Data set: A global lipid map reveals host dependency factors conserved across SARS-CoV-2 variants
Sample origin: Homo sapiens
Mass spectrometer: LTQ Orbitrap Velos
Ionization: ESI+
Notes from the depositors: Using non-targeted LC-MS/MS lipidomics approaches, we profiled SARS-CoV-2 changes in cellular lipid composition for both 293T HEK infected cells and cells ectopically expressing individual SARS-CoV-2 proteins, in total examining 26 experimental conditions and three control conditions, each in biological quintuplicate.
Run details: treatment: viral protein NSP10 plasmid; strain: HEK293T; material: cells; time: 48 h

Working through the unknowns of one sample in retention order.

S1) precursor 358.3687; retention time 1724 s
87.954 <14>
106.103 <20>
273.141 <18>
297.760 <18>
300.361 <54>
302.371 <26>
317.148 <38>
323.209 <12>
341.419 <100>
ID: Tentative composition C22H48NO2+.

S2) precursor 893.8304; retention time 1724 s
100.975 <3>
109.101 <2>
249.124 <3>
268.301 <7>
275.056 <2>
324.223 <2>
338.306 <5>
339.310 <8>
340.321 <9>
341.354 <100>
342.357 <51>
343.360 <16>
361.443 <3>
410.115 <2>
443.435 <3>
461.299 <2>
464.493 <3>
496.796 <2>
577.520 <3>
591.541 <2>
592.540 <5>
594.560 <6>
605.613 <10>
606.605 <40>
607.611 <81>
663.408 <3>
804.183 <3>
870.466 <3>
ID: Tentative composition C55H109N2O6+. Another ion of the same compound would help confirm this. Estimated probability 0.67.
Peaks:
  268.301 = C18H38N+
  338.306 = C21H40NO2+
  340.321 = C21H42NO2+
  341.354 = C21H45N2O+

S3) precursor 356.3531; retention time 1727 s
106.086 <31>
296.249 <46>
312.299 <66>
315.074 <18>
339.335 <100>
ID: Tentative composition C22H46NO2+.

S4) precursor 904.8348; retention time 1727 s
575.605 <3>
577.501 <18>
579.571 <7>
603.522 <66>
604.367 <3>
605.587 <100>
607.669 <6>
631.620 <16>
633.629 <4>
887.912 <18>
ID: Ion formula C57H110NO6+; adduct and structure open. Class: Glycerolipids. This scan alone may not settle the call. Estimated probability 0.98.
Peaks:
  579.571 = C38H75O3+
  603.522 = C38H69NO4+•
  605.587 = C40H77O3+

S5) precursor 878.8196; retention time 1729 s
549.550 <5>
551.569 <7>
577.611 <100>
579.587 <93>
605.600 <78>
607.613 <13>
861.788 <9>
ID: Tentative composition C55H108NO6+. This scan alone may not settle the call.

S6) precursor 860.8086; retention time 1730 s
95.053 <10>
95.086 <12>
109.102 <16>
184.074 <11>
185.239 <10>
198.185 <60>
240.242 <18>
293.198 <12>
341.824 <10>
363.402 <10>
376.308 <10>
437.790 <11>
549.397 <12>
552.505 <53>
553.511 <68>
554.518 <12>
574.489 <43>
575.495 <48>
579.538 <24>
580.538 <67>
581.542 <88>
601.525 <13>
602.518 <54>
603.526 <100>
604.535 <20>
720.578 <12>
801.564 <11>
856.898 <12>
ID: Tentative composition C55H106NO5+.

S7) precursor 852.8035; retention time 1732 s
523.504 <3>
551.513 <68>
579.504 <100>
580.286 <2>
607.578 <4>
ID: Tentative composition C53H106NO6+. Some main peaks are unassigned, so the spectrum may be mixed.

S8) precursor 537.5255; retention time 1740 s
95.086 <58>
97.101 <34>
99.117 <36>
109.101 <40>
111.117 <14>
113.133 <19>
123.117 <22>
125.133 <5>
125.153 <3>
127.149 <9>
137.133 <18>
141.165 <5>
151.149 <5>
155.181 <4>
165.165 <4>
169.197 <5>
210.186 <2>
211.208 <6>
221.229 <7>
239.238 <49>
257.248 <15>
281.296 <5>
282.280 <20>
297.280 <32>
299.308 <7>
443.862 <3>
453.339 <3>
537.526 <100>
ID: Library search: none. Formula candidates: C35H69O3+ (score 0.85, explains 80%). Top candidate: [M+H]+ of C35H68O3. Under C35H69O3+: assigned ions: 297.280 C19H37O2+, 257.248 C16H33O2+, 239.238 C16H31O+, 165.165 C12H21+, 151.149 C11H19+, 137.133 C10H17+, 127.149 C9H19+, 125.133 C9H17+, 123.117 C9H15+, 113.133 C8H17+, 111.117 C8H15+, 109.101 C8H13+, 99.117 C7H15+, 97.101 C7H13+, 95.086 C7H11+.

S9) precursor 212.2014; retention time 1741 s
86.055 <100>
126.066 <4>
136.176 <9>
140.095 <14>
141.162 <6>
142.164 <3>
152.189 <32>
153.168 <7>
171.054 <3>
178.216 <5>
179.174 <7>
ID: Tentative composition C13H26NO+. This scan alone may not settle the call. Some main peaks are unassigned, so the spectrum may be mixed.

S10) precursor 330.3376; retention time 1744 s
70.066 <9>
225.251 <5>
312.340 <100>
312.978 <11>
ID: Tentative composition C20H44NO2+. Some main peaks are unassigned, so the spectrum may be mixed.

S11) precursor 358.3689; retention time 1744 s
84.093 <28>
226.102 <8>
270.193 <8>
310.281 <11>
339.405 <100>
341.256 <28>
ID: Tentative composition C22H48NO2+.

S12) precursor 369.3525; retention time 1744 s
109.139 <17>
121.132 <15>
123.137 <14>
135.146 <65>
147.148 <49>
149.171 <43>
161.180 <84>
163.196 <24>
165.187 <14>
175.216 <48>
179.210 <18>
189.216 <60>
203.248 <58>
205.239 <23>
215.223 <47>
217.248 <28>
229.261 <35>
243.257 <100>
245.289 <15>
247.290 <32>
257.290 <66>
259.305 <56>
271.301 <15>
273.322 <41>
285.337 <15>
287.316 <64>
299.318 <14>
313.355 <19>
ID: Ion formula C27H45+; adduct and structure open. This scan alone may not settle the call. Some main peaks are unassigned, so the spectrum may be mixed.

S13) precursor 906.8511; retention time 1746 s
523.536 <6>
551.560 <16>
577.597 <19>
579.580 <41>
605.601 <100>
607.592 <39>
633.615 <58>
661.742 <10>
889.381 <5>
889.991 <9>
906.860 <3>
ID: Tentative composition C57H112NO6+.

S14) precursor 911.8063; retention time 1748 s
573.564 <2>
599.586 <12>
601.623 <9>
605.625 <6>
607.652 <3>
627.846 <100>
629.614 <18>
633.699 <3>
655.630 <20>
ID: Ion formula C57H108NaO6+; adduct and structure open. This scan alone may not settle the call. Some main peaks are unassigned, so the spectrum may be mixed.

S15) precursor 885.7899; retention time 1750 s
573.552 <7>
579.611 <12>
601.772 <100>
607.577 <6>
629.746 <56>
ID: Ion formula C55H106NaO6+; adduct and structure open. This scan alone may not settle the call.

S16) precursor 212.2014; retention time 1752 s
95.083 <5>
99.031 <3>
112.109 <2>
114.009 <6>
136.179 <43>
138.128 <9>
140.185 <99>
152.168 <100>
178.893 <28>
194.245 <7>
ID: Tentative composition C13H26NO+. This scan alone may not settle the call. Some main peaks are unassigned, so the spectrum may be mixed.

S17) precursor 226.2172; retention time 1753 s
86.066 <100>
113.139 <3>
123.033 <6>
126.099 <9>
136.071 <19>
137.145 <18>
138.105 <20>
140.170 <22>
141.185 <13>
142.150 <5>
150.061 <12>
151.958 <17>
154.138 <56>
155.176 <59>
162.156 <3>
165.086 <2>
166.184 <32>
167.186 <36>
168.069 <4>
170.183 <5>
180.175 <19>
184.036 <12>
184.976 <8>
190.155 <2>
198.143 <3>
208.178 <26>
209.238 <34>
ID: Tentative composition C14H28NO+. This scan alone may not settle the call. Some main peaks are unassigned, so the spectrum may be mixed.

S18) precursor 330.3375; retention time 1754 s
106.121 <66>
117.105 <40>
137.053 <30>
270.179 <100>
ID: Tentative composition C20H44NO2+. Some main peaks are unassigned, so the spectrum may be mixed.

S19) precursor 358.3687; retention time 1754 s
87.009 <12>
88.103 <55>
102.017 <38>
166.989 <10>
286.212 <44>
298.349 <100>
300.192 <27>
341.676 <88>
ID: Tentative composition C22H48NO2+. Some main peaks are unassigned, so the spectrum may be mixed.
